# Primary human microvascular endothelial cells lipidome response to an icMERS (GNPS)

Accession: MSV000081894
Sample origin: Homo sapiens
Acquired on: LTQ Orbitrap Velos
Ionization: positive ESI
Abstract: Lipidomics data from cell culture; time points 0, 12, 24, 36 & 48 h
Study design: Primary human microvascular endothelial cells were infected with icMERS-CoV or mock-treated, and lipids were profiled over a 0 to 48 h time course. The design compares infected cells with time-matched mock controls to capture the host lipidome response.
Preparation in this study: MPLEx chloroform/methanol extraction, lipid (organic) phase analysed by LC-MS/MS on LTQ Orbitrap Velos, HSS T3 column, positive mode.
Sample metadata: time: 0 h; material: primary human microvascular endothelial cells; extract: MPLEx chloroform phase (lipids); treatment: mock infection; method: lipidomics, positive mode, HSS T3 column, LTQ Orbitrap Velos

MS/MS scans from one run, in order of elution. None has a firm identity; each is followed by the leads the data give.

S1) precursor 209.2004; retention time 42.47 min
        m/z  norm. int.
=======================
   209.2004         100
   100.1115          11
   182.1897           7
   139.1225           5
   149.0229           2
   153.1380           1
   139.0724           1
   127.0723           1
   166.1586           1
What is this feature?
C13H25N2+; most likely C13H24N2 as [M+H]+. No structure assigned. Confidence 0.81.
Annotated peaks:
100.1115 C6H14N+ (C7H11N lost)
139.1225 C8H15N2+ (C5H10 lost)
153.1380 C9H17N2+ (C4H8 lost)
166.1586 C11H20N+ (C2H5N lost)
182.1897 C12H24N+ (HCN lost)
209.2004 C13H25N2+ precursor

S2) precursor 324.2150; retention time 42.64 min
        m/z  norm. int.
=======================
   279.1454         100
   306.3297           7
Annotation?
Ion formula probably C18H30NO4+. A better scan would help confirm this.

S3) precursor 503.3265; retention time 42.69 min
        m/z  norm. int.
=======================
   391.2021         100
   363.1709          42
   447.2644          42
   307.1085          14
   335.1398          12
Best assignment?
[M+H]+ of C30H47O4P; best candidate, uncertain: bis(2,4-ditert-butylphenyl) ethyl phosphate, CCOP(=O)(Oc1ccc(C(C)(C)C)cc1C(C)(C)C)Oc1ccc(C(C)(C)C)cc1C(C)(C)C. Likely class: Organic phosphoric acids and derivatives. Confidence 0.65.
Structure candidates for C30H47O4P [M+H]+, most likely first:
bis(2,4-ditert-butylphenyl) ethyl phosphate, CCOP(=O)(Oc1ccc(C(C)(C)C)cc1C(C)(C)C)Oc1ccc(C(C)(C)C)cc1C(C)(C)C (65%)
not listed (35%)
Annotated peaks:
307.1085 C16H20O4P+ (C14H28 lost)
335.1398 C18H24O4P+ (C12H24 lost)
363.1709 C20H28O4P+ (C10H20 lost)
391.2021 C22H32O4P+ (C8H16 lost)
447.2644 C26H40O4P+ (C4H8 lost)

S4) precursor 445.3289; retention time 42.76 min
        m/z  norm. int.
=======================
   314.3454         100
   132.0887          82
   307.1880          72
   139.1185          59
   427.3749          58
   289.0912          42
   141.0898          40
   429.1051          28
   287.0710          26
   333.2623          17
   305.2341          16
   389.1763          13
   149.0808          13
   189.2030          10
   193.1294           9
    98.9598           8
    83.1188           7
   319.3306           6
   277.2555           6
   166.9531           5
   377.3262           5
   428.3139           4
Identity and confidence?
Ion formula probably C28H45O4+. Much of the strong signal is not assigned to this ion.

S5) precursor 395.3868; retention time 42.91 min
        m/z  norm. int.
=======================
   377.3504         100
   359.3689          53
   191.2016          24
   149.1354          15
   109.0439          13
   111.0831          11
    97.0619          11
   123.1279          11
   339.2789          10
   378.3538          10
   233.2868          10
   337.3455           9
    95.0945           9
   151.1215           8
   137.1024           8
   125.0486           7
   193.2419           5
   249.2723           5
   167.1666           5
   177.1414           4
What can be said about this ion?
Ion formula C26H51O2+; adduct and structure open. A better scan would help confirm this. Much of the strong signal is not assigned to this ion.

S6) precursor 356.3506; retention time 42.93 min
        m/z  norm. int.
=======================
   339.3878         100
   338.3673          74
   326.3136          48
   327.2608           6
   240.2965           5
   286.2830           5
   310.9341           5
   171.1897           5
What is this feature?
Ion formula probably C22H46NO2+.

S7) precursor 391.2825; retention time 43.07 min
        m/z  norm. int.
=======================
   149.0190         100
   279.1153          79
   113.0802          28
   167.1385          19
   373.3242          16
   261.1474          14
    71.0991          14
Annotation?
Ion formula probably C24H39O4+. Much of the strong signal is not assigned to this ion.

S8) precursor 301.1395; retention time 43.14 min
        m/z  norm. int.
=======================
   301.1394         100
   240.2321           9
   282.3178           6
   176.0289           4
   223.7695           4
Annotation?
Ion formula probably C16H22NaO4+.

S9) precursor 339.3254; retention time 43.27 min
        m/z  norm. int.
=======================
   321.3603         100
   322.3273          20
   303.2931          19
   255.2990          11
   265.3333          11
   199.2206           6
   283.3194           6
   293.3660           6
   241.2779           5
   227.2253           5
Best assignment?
Ion formula C22H43O2+; adduct and structure open. A better scan would help confirm this.

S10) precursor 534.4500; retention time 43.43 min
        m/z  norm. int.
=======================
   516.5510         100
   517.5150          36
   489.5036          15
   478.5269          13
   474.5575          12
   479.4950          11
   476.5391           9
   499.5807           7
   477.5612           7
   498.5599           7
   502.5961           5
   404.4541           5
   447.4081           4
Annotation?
Ion formula probably C33H60NO4+. A better scan would help confirm this. Much of the strong signal is not assigned to this ion.

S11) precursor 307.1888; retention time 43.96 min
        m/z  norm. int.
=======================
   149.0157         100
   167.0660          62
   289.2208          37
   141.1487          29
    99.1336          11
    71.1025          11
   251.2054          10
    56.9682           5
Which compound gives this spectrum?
Ion formula probably C18H27O4+. A better scan would help confirm this. Much of the strong signal is not assigned to this ion.

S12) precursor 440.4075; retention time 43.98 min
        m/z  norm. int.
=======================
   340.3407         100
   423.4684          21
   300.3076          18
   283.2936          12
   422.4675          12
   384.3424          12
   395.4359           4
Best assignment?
Ion formula C27H54NO3+; adduct and structure open. A better scan would help confirm this. Much of the strong signal is not assigned to this ion.

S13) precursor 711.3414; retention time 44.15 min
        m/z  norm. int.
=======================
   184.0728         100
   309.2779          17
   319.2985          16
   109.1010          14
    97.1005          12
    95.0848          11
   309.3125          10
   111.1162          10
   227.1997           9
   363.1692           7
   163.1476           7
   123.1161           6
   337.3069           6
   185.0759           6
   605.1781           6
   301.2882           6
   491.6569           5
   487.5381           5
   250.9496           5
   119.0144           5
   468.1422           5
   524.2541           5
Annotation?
Fragments with one fitting formula: 163.1476 C12H19+, 123.1161 C9H15+, 111.1162 C8H15+, 109.1010 C8H13+, 97.1005 C7H13+, 95.0848 C7H11+.

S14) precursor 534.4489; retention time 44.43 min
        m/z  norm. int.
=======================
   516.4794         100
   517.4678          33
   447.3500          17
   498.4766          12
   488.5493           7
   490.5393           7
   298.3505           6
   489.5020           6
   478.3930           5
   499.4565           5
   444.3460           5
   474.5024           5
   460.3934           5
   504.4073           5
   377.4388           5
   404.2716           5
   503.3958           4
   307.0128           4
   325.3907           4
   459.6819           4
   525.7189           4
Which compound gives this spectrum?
Ion formula probably C33H60NO4+. A better scan would help confirm this. Much of the strong signal is not assigned to this ion.

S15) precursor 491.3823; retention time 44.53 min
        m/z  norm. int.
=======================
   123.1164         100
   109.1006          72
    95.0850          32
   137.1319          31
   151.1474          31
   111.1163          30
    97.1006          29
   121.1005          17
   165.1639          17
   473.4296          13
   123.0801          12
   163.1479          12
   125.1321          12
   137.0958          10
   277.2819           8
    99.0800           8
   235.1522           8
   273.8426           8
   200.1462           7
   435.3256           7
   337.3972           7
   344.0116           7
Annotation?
Fragments with one fitting formula: 165.1639 C12H21+, 163.1479 C12H19+, 151.1474 C11H19+, 137.1319 C10H17+, 137.0958 C9H13O+, 125.1321 C9H17+, 123.1164 C9H15+, 123.0801 C8H11O+, 121.1005 C9H13+, 111.1163 C8H15+, 109.1006 C8H13+, 99.0800 C6H11O+, 97.1006 C7H13+, 95.0850 C7H11+.

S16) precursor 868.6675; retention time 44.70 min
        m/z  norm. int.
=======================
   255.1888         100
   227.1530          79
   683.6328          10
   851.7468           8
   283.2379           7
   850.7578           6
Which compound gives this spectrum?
Ion formula C46H94NO13+; adduct and structure open. A better scan would help confirm this. Much of the strong signal is not assigned to this ion.

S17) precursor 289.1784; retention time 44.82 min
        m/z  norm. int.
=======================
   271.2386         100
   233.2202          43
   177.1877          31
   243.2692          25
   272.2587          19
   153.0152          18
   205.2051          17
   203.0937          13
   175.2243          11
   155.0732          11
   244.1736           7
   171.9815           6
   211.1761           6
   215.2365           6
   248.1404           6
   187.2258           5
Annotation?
Ion formula probably C18H25O3+. A better scan would help confirm this. Much of the strong signal is not assigned to this ion.

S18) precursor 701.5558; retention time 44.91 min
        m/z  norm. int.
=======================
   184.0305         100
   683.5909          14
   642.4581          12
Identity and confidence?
Ranked ion formulas (unconfirmed): C39H78N2O6P+ (64% of fragment height).

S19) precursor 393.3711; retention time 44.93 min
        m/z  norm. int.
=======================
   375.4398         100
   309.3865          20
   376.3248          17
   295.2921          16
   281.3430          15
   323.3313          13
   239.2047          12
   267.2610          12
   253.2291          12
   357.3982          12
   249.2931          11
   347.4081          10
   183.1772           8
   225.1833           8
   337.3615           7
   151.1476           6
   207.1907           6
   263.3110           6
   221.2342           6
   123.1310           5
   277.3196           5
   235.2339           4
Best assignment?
Ion formula probably C26H49O2+. A better scan would help confirm this. Much of the strong signal is not assigned to this ion.

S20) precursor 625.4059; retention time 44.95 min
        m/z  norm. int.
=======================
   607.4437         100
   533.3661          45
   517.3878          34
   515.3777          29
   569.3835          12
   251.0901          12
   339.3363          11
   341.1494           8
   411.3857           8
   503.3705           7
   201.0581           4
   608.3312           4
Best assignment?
Ion formula probably C38H57O7+. This ion alone may not settle the call.

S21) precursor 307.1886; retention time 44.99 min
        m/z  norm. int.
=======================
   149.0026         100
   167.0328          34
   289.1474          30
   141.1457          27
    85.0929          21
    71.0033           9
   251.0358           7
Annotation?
Ion formula C18H27O4+; adduct and structure open. A better scan would help confirm this. Much of the strong signal is not assigned to this ion.

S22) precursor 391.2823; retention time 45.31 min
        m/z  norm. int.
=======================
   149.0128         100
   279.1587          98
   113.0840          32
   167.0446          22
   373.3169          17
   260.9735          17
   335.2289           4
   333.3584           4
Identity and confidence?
Ion formula probably C24H39O4+. Much of the strong signal is not assigned to this ion.
